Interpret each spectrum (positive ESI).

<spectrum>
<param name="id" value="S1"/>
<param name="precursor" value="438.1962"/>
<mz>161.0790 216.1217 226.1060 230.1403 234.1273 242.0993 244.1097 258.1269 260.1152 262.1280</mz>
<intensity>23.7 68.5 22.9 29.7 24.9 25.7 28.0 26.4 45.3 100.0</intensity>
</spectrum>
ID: Ion formula C18H32NO11+; adduct and structure open. Another ion of the same compound would help confirm this. Observed at 22 s.

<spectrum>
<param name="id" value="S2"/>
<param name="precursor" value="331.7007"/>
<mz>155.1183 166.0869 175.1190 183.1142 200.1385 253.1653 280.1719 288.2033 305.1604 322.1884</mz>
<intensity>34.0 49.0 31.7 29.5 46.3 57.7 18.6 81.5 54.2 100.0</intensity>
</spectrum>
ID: Not annotated. Observed at 228 s.

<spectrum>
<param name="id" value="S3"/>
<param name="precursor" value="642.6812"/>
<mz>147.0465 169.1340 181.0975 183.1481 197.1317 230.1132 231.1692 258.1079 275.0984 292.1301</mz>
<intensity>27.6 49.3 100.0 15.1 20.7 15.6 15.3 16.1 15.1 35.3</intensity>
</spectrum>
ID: By mass alone: 169.1340 C9H17N2O+. Observed at 301 s.

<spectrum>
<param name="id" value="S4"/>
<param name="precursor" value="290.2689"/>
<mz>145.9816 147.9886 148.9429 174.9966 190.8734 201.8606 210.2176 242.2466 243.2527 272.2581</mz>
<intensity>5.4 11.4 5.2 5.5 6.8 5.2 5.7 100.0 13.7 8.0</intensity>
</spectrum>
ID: Best ion formula, uncertain: C16H36NO3+. Estimated probability 0.83. Observed at 373 s.
Annotated peaks: 242.2466 C15H32NO+ (CH4O2 lost); 272.2581 C16H34NO2+ (H2O lost)

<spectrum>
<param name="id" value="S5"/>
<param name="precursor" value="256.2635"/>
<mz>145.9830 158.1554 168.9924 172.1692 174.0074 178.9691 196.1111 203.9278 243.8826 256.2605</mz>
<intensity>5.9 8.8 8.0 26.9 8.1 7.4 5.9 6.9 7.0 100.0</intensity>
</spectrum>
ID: No confident match or formula. Observed at 587 s.

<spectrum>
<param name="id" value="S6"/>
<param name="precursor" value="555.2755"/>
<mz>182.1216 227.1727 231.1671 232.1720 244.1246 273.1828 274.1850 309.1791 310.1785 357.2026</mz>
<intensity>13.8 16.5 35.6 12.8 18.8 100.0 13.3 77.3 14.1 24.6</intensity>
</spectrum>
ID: Mass differences fit C12H20O10 to 231.1671. Observed at 176 s.

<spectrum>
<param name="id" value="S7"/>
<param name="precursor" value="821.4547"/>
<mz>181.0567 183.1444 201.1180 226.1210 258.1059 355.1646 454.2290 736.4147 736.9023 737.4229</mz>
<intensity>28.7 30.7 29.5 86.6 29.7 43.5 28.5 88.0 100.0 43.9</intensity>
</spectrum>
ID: Not annotated. Observed at 287 s.

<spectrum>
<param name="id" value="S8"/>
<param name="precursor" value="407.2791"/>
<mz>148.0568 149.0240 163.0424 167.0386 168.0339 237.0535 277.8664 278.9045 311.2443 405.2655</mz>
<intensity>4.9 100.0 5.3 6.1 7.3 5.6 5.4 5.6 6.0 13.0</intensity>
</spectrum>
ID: Ion C24H39O5+, likely [M+H]+ of C24H38O5; structure open. Class: Benzene and substituted derivatives. Estimated probability 0.77. Observed at 581 s.
Annotated peaks: 149.0240 C8H5O3+

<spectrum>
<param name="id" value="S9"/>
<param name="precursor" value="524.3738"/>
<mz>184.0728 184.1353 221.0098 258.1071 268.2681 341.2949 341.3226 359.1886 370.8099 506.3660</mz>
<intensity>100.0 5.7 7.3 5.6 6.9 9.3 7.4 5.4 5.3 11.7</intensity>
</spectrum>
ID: Best ion formula, uncertain: C26H55NO7P+. Class: Glycerophospholipids. Estimated probability 0.81. Observed at 541 s.
Annotated peaks: 184.0728 C5H15NO4P+

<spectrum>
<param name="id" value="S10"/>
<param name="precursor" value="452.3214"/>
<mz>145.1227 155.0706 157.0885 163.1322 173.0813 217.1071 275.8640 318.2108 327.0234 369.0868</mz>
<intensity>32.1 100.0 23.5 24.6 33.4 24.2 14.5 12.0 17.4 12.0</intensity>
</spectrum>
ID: Best ion formula, uncertain: C22H46NO8+. Estimated probability 0.85. Observed at 494 s.
Annotated peaks: 145.1227 C8H17O2+; 155.0706 C8H11O3+; 157.0885 C11H11N+•; 163.1322 C8H19O3+; 173.0813 C8H13O4+; 217.1071 C10H17O5+

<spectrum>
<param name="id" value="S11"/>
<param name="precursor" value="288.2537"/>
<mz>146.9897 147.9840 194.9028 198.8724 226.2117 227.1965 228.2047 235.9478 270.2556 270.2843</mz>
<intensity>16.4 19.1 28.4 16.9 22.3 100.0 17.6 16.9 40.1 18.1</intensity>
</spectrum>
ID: Best ion formula, uncertain: C16H34NO3+. Some main peaks are unassigned, so the spectrum may be mixed. Observed at 425 s.

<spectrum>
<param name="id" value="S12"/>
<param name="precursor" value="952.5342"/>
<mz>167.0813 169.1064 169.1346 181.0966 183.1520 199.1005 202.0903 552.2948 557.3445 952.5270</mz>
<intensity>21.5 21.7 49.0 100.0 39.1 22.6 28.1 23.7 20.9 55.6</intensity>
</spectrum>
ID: By mass alone: 169.1346 C9H17N2O+. Observed at 299 s.

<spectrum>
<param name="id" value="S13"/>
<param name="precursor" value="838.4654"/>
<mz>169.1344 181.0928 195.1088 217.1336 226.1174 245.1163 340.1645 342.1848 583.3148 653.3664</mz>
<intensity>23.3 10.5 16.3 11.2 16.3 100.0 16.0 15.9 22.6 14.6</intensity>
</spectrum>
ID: By mass alone: 169.1344 C9H17N2O+. Observed at 309 s.

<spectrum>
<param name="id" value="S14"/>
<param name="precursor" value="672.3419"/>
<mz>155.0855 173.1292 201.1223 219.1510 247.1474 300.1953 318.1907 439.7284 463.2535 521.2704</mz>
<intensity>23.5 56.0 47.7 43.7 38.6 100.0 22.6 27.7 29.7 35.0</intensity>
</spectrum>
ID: By mass alone: 155.0855 C12H11+. Observed at 253 s.

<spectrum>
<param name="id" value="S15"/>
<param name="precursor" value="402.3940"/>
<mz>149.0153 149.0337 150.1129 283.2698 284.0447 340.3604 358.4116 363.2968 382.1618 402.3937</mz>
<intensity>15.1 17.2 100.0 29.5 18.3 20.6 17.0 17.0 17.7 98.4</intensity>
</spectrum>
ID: Best ion formula, uncertain: C24H52NO3+. Some main peaks are unassigned, so the spectrum may be mixed. Observed at 506 s.

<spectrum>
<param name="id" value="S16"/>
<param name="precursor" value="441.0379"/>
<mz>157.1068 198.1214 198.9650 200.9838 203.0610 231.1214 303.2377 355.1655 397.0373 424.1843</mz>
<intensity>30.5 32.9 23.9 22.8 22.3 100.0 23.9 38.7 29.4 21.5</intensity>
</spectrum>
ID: Best ion formula, uncertain: C17H16BrF2N4O3+. Some main peaks are unassigned, so the spectrum may be mixed. Observed at 49 s.

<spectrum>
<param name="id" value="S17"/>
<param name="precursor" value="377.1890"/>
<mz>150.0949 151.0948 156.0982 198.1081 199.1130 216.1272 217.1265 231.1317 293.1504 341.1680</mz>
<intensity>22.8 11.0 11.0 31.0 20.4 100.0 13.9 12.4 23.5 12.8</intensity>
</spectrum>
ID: Mass differences fit 2 H2O to 341.1680, C6H10O4 to 231.1317. Observed at 26 s.

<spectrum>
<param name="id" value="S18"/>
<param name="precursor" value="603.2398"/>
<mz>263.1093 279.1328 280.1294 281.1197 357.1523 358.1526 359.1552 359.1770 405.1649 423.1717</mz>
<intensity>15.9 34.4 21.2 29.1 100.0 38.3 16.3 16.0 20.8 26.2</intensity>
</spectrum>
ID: Mass differences fit C12H20O10 to 279.1328. Observed at 25 s.

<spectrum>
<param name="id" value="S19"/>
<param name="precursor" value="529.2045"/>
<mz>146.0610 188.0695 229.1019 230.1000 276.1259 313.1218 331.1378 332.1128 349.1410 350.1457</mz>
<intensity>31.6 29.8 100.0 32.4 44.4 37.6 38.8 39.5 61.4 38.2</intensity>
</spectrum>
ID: Mass differences fit C6H12O6 to 349.1410. Observed at 29 s.

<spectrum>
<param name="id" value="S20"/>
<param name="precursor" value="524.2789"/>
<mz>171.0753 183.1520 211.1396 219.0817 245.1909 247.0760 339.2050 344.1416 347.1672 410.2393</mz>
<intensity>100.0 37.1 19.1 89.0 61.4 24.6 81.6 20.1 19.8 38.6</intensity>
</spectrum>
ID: Candidate ion formulas, none certain: C26H42N3O6S+, score 0.25. Observed at 318 s.

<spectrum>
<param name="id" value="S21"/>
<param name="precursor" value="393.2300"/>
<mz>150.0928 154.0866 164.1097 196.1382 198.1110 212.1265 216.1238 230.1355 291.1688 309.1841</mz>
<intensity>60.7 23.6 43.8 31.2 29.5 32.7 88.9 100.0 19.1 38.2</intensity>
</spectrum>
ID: By mass alone: 154.0866 C8H12NO2+. Observed at 31 s.

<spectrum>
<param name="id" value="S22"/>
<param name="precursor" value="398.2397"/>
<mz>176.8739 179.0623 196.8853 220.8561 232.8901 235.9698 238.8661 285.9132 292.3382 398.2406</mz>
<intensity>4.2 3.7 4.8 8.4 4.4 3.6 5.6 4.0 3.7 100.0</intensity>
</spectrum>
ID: Best ion formula, uncertain: C21H33N3NaO3+. Another ion of the same compound would help confirm this. Observed at 398 s.

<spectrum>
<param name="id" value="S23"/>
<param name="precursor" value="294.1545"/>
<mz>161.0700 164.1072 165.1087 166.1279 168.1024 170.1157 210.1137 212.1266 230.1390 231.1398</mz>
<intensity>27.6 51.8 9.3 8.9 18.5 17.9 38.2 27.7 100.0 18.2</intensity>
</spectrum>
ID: Tentatively CC(C)CC(NC(C=O)C(O)C(O)C(O)CO)C(=O)O or a related isomer (C12H23NO7, [M+H]+). Estimated probability 0.55. Observed at 22 s.
Annotated peaks: 164.1072 C10H14NO+; 168.1024 C9H14NO2+; 210.1137 C11H16NO3+ (CH8O4 lost); 212.1266 C11H18NO3+ (CH6O4 lost); 230.1390 C11H20NO4+ (CH2O2 + H2O lost)
Ranked candidates for C12H23NO7 [M+H]+: CC(C)CC(NC(C=O)C(O)C(O)C(O)CO)C(=O)O: 0.55; none of these: 0.45

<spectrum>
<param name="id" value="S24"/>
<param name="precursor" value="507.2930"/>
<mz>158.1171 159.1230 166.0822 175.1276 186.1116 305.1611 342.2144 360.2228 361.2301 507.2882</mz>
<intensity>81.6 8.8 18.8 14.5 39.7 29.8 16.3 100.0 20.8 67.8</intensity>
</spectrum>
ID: Best ion formula, uncertain: C24H39N6O6+. Estimated probability 0.56. Observed at 252 s.
Annotated peaks: 158.1171 C8H16NO2+; 166.0822 C4H12N3O4+; 186.1116 C9H16NO3+; 305.1611 C15H21N4O3+; 342.2144 C15H28N5O4+; 360.2228 C15H30N5O5+; 507.2882 precursor

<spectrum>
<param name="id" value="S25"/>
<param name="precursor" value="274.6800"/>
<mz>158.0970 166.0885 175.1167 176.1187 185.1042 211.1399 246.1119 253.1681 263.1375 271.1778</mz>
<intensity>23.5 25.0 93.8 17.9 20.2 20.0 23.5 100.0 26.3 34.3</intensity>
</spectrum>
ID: Unassigned. Observed at 207 s.

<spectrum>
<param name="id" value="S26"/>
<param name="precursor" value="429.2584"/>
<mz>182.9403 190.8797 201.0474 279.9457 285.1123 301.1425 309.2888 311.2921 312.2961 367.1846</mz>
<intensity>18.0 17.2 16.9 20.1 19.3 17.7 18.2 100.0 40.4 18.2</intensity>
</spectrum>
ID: Best ion formula, uncertain: C24H38NaO5+. Another ion of the same compound would help confirm this. Observed at 579 s.

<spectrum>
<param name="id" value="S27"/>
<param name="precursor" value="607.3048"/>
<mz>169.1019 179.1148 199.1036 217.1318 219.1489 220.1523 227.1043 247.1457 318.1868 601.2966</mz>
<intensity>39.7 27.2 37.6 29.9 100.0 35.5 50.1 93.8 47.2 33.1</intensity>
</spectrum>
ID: By mass alone: 169.1019 C13H13+. Observed at 251 s.

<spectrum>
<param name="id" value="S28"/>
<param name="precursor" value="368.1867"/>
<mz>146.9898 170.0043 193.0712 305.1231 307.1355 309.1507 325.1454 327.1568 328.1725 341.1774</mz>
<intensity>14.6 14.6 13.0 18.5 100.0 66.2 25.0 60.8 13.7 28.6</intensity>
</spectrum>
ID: Best ion formula, uncertain: C22H26NO4+. A better scan would help confirm this. Observed at 477 s.

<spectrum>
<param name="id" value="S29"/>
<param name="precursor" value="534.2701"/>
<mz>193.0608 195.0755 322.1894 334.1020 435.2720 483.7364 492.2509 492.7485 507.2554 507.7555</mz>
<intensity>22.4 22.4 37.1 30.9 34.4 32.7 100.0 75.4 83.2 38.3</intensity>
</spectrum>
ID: Unassigned. Observed at 234 s.

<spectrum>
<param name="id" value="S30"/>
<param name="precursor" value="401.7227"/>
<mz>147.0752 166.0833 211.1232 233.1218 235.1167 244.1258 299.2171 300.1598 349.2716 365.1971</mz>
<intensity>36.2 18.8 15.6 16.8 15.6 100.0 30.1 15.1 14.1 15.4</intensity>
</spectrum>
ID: By mass alone: 147.0752 C5H11N2O3+. Observed at 34 s.

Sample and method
Run details: extract: acetonitrile; medium: 10% cheese curd agar; run type: medium control; method: Bruker compact qTOF, 90% methanol
Study: 20200311 Pseudomonas psychrophila sp JB418 MS2
Tags: Pseudomonas psychrophila
